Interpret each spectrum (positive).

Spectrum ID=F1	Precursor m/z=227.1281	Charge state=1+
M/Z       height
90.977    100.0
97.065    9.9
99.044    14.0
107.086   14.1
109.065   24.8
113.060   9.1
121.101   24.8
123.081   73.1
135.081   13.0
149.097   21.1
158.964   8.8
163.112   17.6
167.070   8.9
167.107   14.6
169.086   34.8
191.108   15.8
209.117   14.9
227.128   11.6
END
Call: Likely formula C12H18O4 ([M+H]+, ion C12H19O4+). RT = 327 s.
Assigned peaks: m/z 227.128 precursor | m/z 209.117 C12H17O3+ (H2O lost) | m/z 191.108 C12H15O2+ (2 H2O lost) | m/z 169.086 C9H13O3+ (C3H6O lost) | m/z 167.107 C10H15O2+ (C2H4O2 lost) | m/z 167.070 C9H11O3+ (C3H8O lost) | m/z 163.112 C11H15O+ (CH2O2 + H2O lost) | m/z 149.097 C10H13O+ (C2H6O3 lost) | m/z 135.081 C9H11O+ (C3H8O3 lost) | m/z 121.101 C9H13+ (C3H6O4 lost) | m/z 113.060 C6H9O2+ (C6H10O2 lost) | m/z 109.065 C7H9O+ (C5H10O3 lost) | m/z 107.086 C8H11+ (C4H8O4 lost) | m/z 99.044 C5H7O2+ (C7H12O2 lost) | m/z 97.065 C6H9O+ (C6H10O3 lost)

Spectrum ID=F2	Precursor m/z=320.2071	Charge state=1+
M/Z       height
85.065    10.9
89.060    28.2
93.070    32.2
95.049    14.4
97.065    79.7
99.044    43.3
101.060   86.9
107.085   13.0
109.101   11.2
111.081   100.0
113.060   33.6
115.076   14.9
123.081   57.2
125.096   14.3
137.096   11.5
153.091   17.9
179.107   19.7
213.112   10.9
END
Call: Tentative composition C15H30NO6+. RT = 376 s.
Assigned peaks: m/z 153.091 C9H13O2+ (C6H17NO4 lost) | m/z 137.096 C9H13O+ (C6H17NO5 lost) | m/z 125.096 C8H13O+ (C7H17NO5 lost) | m/z 115.076 C6H11O2+ | m/z 113.060 C6H9O2+ | m/z 111.081 C7H11O+ | m/z 109.101 C8H13+ | m/z 107.085 C8H11+ | m/z 101.060 C5H9O2+ | m/z 99.044 C5H7O2+ | m/z 97.065 C6H9O+ | m/z 95.049 C6H7O+ | m/z 93.070 C7H9+ | m/z 89.060 C4H9O2+ | m/z 85.065 C5H9O+

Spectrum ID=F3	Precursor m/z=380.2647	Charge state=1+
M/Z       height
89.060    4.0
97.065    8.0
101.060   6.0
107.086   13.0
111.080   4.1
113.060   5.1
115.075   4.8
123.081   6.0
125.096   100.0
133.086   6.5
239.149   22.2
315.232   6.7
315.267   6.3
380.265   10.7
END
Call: Tentative composition C18H38NO7+. RT = 401 s.
Assigned peaks: m/z 380.265 precursor | m/z 239.149 C10H23O6+ (C8H15NO lost) | m/z 133.086 C6H13O3+ | m/z 125.096 C8H13O+ | m/z 115.075 C6H11O2+ | m/z 113.060 C6H9O2+ | m/z 111.080 C7H11O+ | m/z 107.086 C8H11+ | m/z 101.060 C5H9O2+ | m/z 97.065 C6H9O+ | m/z 89.060 C4H9O2+

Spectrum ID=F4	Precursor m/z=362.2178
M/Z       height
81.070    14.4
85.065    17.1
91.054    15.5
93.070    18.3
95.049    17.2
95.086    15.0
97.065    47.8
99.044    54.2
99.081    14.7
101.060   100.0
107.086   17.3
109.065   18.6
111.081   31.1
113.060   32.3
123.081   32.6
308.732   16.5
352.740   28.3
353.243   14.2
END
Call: Likely formula C17H28O7 ([M+NH4]+, ion C17H32NO7+). RT = 429 s.
Assigned peaks: m/z 113.060 C6H9O2+ | m/z 111.081 C7H11O+ | m/z 109.065 C7H9O+ | m/z 107.086 C8H11+ | m/z 101.060 C5H9O2+ | m/z 99.081 C6H11O+ | m/z 99.044 C5H7O2+ | m/z 97.065 C6H9O+ | m/z 95.086 C7H11+ | m/z 95.049 C6H7O+ | m/z 93.070 C7H9+ | m/z 91.054 C7H7+ | m/z 85.065 C5H9O+ | m/z 81.070 C6H9+

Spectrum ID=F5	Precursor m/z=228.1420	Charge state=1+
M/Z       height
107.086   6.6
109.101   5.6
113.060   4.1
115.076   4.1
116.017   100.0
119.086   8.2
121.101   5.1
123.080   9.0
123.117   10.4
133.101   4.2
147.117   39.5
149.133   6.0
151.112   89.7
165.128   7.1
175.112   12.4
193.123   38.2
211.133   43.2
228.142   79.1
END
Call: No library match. No formula scored well. Fragments with one fitting formula: 165.128 C11H17O+, 151.112 C10H15O+, 149.133 C11H17+, 123.117 C9H15+, 121.101 C9H13+, 109.101 C8H13+, 107.086 C8H11+. RT = 409 s

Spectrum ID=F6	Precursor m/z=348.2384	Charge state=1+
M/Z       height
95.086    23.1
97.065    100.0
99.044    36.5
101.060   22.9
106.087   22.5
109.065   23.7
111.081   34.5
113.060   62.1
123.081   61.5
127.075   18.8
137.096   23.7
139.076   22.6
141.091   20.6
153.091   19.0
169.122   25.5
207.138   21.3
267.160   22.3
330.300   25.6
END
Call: Tentative composition C17H34NO6+. RT = 316 s.
Assigned peaks: m/z 267.160 C15H23O4+ (C2H11NO2 lost) | m/z 169.122 C10H17O2+ (C7H17NO4 lost) | m/z 153.091 C9H13O2+ (C8H21NO4 lost) | m/z 141.091 C8H13O2+ | m/z 139.076 C8H11O2+ | m/z 137.096 C9H13O+ | m/z 127.075 C7H11O2+ | m/z 113.060 C6H9O2+ | m/z 111.081 C7H11O+ | m/z 109.065 C7H9O+ | m/z 101.060 C5H9O2+ | m/z 99.044 C5H7O2+ | m/z 97.065 C6H9O+ | m/z 95.086 C7H11+

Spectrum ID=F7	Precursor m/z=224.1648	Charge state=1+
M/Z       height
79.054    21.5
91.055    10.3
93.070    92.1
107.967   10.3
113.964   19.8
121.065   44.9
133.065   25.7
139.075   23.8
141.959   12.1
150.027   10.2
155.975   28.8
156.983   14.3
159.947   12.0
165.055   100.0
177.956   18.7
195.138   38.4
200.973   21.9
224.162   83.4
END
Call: Ion formula C13H22NO2+; adduct and structure open. RT = 441 s

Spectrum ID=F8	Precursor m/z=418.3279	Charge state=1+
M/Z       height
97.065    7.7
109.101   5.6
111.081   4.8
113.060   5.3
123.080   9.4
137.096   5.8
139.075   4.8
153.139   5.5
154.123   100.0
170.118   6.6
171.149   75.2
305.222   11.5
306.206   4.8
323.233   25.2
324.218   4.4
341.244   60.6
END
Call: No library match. Tentative formulas, best first: C21H44N3O5+ 0.12. Fragments with one fitting formula: 171.149 C9H19N2O+, 170.118 C9H16NO2+, 154.123 C9H16NO+, 153.139 C9H17N2+, 137.096 C9H13O+, 113.060 C6H9O2+, 109.101 C8H13+, 97.065 C6H9O+. RT = 370 s

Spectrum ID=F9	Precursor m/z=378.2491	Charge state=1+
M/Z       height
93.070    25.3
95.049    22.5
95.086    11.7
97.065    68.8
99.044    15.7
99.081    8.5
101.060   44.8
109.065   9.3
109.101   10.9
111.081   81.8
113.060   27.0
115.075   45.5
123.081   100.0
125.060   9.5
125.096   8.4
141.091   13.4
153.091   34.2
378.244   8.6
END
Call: Likely formula C18H32O7 ([M+NH4]+, ion C18H36NO7+). RT = 320 s.
Assigned peaks: m/z 153.091 C9H13O2+ | m/z 141.091 C8H13O2+ | m/z 125.096 C8H13O+ | m/z 125.060 C7H9O2+ | m/z 115.075 C6H11O2+ | m/z 113.060 C6H9O2+ | m/z 111.081 C7H11O+ | m/z 109.101 C8H13+ | m/z 109.065 C7H9O+ | m/z 101.060 C5H9O2+ | m/z 99.081 C6H11O+ | m/z 99.044 C5H7O2+ | m/z 97.065 C6H9O+ | m/z 95.086 C7H11+ | m/z 95.049 C6H7O+ | m/z 93.070 C7H9+

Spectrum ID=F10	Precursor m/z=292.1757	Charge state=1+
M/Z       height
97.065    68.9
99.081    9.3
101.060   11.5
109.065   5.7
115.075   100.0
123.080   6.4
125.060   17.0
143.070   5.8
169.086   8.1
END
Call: Likely formula C13H22O6 ([M+NH4]+, ion C13H26NO6+). RT = 361 s.
Assigned peaks: m/z 143.070 C7H11O3+ (C6H15NO3 lost) | m/z 125.060 C7H9O2+ (C6H17NO4 lost) | m/z 115.075 C6H11O2+ (C7H15NO4 lost) | m/z 109.065 C7H9O+ (C6H17NO5 lost) | m/z 101.060 C5H9O2+ (C8H17NO4 lost) | m/z 99.081 C6H11O+ (C7H15NO5 lost) | m/z 97.065 C6H9O+ (C7H17NO5 lost)

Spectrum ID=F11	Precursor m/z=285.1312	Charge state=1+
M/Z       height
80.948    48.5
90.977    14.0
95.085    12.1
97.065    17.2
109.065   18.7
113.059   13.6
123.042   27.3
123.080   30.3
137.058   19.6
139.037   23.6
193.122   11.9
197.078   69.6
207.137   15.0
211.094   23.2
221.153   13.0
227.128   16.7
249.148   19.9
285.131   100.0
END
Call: Tentative composition C12H22NaO6+. RT = 383 s.
Assigned peaks: m/z 285.131 precursor | m/z 227.128 C12H19O4+ (H3NaO2 lost) | m/z 211.094 C9H16NaO4+ (C3H6O2 lost) | m/z 197.078 C8H14NaO4+ (C4H8O2 lost) | m/z 193.122 C12H17O2+ (H5NaO4 lost) | m/z 139.037 C5H8NaO3+ (C7H14O3 lost) | m/z 137.058 C6H10NaO2+ (C6H12O4 lost) | m/z 123.042 C5H8NaO2+ (C7H14O4 lost) | m/z 113.059 C6H9O2+ (C6H13NaO4 lost) | m/z 109.065 C7H9O+ (C5H13NaO5 lost) | m/z 97.065 C6H9O+ (C6H13NaO5 lost) | m/z 95.085 C7H11+ (C5H11NaO6 lost)

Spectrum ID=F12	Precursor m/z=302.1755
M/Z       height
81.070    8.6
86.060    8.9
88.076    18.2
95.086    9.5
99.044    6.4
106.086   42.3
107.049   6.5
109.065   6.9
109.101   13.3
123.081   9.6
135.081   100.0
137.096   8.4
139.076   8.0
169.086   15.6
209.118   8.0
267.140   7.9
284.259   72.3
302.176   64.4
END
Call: Tentative composition C18H24NO3+. RT = 334 s.
Assigned peaks: m/z 302.176 precursor | m/z 209.118 C12H17O3+ (C6H7N lost) | m/z 169.086 C9H13O3+ (C9H11N lost) | m/z 139.076 C8H11O2+ (C10H13NO lost) | m/z 137.096 C9H13O+ (C9H11NO2 lost) | m/z 135.081 C9H11O+ (C9H13NO2 lost) | m/z 109.101 C8H13+ (C10H11NO3 lost) | m/z 109.065 C7H9O+ (C11H15NO2 lost) | m/z 107.049 C7H7O+ (C11H17NO2 lost) | m/z 106.086 C4H12NO2+ (C14H12O lost) | m/z 99.044 C5H7O2+ | m/z 95.086 C7H11+ | m/z 88.076 C4H10NO+ | m/z 86.060 C4H8NO+ | m/z 81.070 C6H9+

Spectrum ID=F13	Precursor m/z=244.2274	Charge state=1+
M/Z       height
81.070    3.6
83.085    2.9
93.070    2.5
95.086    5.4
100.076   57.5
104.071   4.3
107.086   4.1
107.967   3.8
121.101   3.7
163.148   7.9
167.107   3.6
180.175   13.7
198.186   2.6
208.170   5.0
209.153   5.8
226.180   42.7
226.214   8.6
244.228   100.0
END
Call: Likely formula C14H29NO2 ([M+H]+, ion C14H30NO2+). RT = 441 s.
Assigned peaks: m/z 244.228 precursor | m/z 198.186 C12H24NO+ (C2H6O lost) | m/z 180.175 C12H22N+ (C2H8O2 lost) | m/z 163.148 C12H19+ (C2H11NO2 lost) | m/z 121.101 C9H13+ (C5H17NO2 lost) | m/z 107.086 C8H11+ (C6H19NO2 lost) | m/z 104.071 C4H10NO2+ (C10H20 lost) | m/z 100.076 C5H10NO+ (C9H20O lost) | m/z 95.086 C7H11+ (C7H19NO2 lost) | m/z 93.070 C7H9+ (C7H21NO2 lost) | m/z 83.085 C6H11+ (C8H19NO2 lost) | m/z 81.070 C6H9+ (C8H21NO2 lost)

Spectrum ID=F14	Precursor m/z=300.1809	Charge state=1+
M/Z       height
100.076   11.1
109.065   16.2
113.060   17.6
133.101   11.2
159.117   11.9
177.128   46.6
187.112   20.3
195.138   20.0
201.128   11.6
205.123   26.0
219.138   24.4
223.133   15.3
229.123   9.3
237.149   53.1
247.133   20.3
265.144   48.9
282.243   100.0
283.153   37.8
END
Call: Likely formula C15H22O5 ([M+NH4]+, ion C15H26NO5+). RT = 371 s.
Assigned peaks: m/z 265.144 C15H21O4+ (H2O + NH3 lost) | m/z 247.133 C15H19O3+ (2 H2O + NH3 lost) | m/z 237.149 C14H21O3+ (CH5NO2 lost) | m/z 229.123 C15H17O2+ (H9NO3 lost) | m/z 223.133 C13H19O3+ (C2H7NO2 lost) | m/z 219.138 C14H19O2+ (CH7NO3 lost) | m/z 205.123 C13H17O2+ (C2H9NO3 lost) | m/z 201.128 C14H17O+ (CH9NO4 lost) | m/z 195.138 C12H19O2+ (C3H7NO3 lost) | m/z 187.112 C13H15O+ (C2H11NO4 lost) | m/z 177.128 C12H17O+ (C3H9NO4 lost) | m/z 159.117 C12H15+ (C3H11NO5 lost) | m/z 133.101 C10H13+ (C5H13NO5 lost) | m/z 113.060 C6H9O2+ (C9H17NO3 lost) | m/z 109.065 C7H9O+ (C8H17NO4 lost)

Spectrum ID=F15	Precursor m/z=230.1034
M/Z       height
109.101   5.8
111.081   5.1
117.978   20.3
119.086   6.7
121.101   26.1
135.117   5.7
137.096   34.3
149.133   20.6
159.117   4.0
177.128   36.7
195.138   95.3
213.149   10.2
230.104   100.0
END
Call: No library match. No formula scored well. Fragments with one fitting formula: 111.081 C7H11O+. RT = 405 s

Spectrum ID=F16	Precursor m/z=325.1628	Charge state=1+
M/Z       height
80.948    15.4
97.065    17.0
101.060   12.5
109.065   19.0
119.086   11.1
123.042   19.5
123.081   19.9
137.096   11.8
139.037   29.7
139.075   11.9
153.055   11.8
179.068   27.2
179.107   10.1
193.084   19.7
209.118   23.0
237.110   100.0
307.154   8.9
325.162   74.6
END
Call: Likely formula C15H26O6 ([M+Na]+, ion C15H26NaO6+). RT = 372 s.
Assigned peaks: m/z 325.162 precursor | m/z 237.110 C11H18NaO4+ (C4H8O2 lost) | m/z 209.118 C12H17O3+ (C3H9NaO3 lost) | m/z 193.084 C9H14NaO3+ (C6H12O3 lost) | m/z 179.107 C11H15O2+ (C4H11NaO4 lost) | m/z 179.068 C8H12NaO3+ (C7H14O3 lost) | m/z 153.055 C8H9O3+ (C7H17NaO3 lost) | m/z 139.075 C8H11O2+ (C7H15NaO4 lost) | m/z 139.037 C5H8NaO3+ (C10H18O3 lost) | m/z 137.096 C9H13O+ (C6H13NaO5 lost) | m/z 123.042 C5H8NaO2+ | m/z 119.086 C9H11+ | m/z 109.065 C7H9O+ | m/z 101.060 C5H9O2+ | m/z 97.065 C6H9O+

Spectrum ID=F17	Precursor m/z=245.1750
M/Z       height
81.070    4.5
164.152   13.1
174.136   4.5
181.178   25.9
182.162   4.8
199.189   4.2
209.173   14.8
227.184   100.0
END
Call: Tentative composition C13H25O4+. Much of the strong signal is not assigned to this ion. RT = 432 s

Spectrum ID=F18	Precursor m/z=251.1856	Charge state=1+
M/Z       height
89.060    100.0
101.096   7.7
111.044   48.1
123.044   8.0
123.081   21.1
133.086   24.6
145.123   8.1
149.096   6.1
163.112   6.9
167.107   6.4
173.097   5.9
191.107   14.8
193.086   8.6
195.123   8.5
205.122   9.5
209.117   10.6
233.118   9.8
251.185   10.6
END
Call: Tentatively Tetraethyleneglycol monobutyl ether, CCCCOCCOCCOCCOCCO or a related isomer (C12H26O5, [M+H]+). Class: Organooxygen compounds. RT = 331 s.
Assigned peaks: m/z 251.185 precursor | m/z 195.123 C8H19O5+ (C4H8 lost) | m/z 167.107 C10H15O2+ (C2H12O3 lost) | m/z 163.112 C11H15O+ (CH12O4 lost) | m/z 149.096 C10H13O+ (C2H14O4 lost) | m/z 145.123 C8H17O2+ (C4H10O3 lost) | m/z 133.086 C6H13O3+ (C6H14O2 lost) | m/z 111.044 C6H7O2+ (C6H20O3 lost) | m/z 101.096 C6H13O+ (C6H14O4 lost) | m/z 89.060 C4H9O2+ (C8H18O3 lost)
Chance of each structure for C12H26O5 [M+H]+: Tetraethyleneglycol monobutyl ether, CCCCOCCOCCOCCOCCO 0.13 | something else 0.87

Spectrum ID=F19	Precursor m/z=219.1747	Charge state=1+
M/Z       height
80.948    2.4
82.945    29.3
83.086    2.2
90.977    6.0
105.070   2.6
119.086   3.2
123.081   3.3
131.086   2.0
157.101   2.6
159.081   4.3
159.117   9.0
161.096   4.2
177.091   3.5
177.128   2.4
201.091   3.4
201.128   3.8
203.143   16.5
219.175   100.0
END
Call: Tentative composition C15H23O+. RT = 413 s

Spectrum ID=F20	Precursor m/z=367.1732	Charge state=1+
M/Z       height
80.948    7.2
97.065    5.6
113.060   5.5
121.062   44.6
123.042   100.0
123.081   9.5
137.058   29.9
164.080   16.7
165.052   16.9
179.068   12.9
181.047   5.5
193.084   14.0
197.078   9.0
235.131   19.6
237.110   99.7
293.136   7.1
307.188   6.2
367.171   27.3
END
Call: Likely formula C17H28O7 ([M+Na]+, ion C17H28NaO7+). RT = 428 s.
Assigned peaks: m/z 367.171 precursor | m/z 293.136 C14H22NaO5+ (C3H6O2 lost) | m/z 237.110 C11H18NaO4+ (C6H10O3 lost) | m/z 235.131 C12H20NaO3+ (C5H8O4 lost) | m/z 197.078 C8H14NaO4+ (C9H14O3 lost) | m/z 193.084 C9H14NaO3+ (C8H14O4 lost) | m/z 181.047 C7H10NaO4+ (C10H18O3 lost) | m/z 179.068 C8H12NaO3+ (C9H16O4 lost) | m/z 165.052 C7H10NaO3+ | m/z 137.058 C6H10NaO2+ | m/z 123.042 C5H8NaO2+ | m/z 121.062 C6H10NaO+ | m/z 113.060 C6H9O2+ | m/z 97.065 C6H9O+

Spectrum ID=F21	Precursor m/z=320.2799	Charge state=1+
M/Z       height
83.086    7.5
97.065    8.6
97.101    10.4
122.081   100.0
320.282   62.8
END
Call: Tentative composition C17H38NO4+. RT = 437 s.
Assigned peaks: m/z 320.282 precursor | m/z 122.081 C4H12NO3+ (C13H26O lost) | m/z 97.101 C7H13+ | m/z 97.065 C6H9O+ | m/z 83.086 C6H11+

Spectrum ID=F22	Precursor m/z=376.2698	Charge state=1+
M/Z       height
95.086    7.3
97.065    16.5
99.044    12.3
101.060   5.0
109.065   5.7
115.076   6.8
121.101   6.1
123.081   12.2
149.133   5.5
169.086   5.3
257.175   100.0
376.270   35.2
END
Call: Tentative composition C19H38NO6+. RT = 350 s.
Assigned peaks: m/z 376.270 precursor | m/z 257.175 C14H25O4+ (C5H13NO2 lost) | m/z 169.086 C9H13O3+ | m/z 149.133 C11H17+ | m/z 121.101 C9H13+ | m/z 115.076 C6H11O2+ | m/z 109.065 C7H9O+ | m/z 101.060 C5H9O2+ | m/z 99.044 C5H7O2+ | m/z 97.065 C6H9O+ | m/z 95.086 C7H11+

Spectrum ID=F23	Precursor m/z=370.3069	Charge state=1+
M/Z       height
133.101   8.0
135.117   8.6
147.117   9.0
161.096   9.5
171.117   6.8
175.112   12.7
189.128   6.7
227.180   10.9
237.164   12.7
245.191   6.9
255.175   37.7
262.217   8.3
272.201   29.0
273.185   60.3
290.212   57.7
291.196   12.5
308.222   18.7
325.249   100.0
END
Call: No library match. No formula scored well. Losses from the precursor: C2H7N to 325.249. Fragments with one fitting formula: 147.117 C11H15+, 135.117 C10H15+, 133.101 C10H13+. RT = 406 s

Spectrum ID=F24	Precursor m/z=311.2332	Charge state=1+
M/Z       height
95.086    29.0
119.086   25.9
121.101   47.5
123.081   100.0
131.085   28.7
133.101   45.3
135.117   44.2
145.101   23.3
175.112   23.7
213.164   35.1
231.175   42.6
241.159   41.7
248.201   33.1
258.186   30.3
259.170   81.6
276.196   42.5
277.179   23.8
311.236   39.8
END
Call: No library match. Tentative formulas, best first: C17H31N2O3+ 0.26. Losses from the precursor: H2O + NH3 to 276.196. Fragments with one fitting formula: 145.101 C11H13+, 135.117 C10H15+, 133.101 C10H13+, 131.085 C10H11+, 121.101 C9H13+, 119.086 C9H11+, 95.086 C7H11+. RT = 374 s

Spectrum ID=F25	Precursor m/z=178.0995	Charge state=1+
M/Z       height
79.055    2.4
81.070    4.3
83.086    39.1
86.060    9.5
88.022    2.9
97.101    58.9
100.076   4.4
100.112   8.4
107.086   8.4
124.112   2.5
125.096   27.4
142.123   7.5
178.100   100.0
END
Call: [M+H]+ of C8H16ClNO; best candidate, uncertain: 8-chlorooctanamide, NC(=O)CCCCCCCCl. Class: Fatty Acyls. RT = 391 s.
Assigned peaks: m/z 178.100 precursor | m/z 142.123 C8H16NO+ (HCl lost) | m/z 124.112 C8H14N+ (H3ClO lost) | m/z 100.112 C6H14N+ (C2H3ClO lost) | m/z 100.076 C5H10NO+ (C3H7Cl lost) | m/z 97.101 C7H13+ (CH4ClNO lost) | m/z 86.060 C4H8NO+ (C4H9Cl lost) | m/z 83.086 C6H11+ (C2H6ClNO lost) | m/z 81.070 C6H9+ (C2H8ClNO lost) | m/z 79.055 C6H7+ (C2H10ClNO lost)
Chance of each structure for C8H16ClNO [M+H]+: 8-chlorooctanamide, NC(=O)CCCCCCCCl 0.64 | something else 0.36

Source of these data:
Source given for the study: Ocean Environmental Samples
Mass spectrometer: Q Exactive
Study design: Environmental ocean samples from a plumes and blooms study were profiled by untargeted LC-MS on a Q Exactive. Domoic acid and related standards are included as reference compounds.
Method: Q Exactive LC-MS
Dataset: 220420 PlumesBlooms EnvMetabOrbi
